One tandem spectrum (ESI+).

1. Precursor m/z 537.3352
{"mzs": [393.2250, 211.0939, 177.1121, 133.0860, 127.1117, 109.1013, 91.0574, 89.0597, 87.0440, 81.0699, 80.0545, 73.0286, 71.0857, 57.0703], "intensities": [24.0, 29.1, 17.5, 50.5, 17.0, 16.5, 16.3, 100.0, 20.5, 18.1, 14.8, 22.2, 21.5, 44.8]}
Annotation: Ion formula probably C28H50NaO8+. RT 339 s.
Annotated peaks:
  393.2250 = C20H34NaO6+ loss of C8H16O2
  211.0939 = C9H16NaO4+
  127.1117 = C8H15O+
  109.1013 = C8H13+
  87.0440 = C4H7O2+
  81.0699 = C6H9+
  73.0286 = C3H5O2+
  71.0857 = C5H11+
  57.0703 = C4H9+

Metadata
Organism: Homo sapiens
Mass spectrometer: Q Exactive
Preparation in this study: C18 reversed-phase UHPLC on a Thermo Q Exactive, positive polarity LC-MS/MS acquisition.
Method: C18 RP-UHPLC, positive mode, Q Exactive
Material: feces
Project: ONR HumanStudy
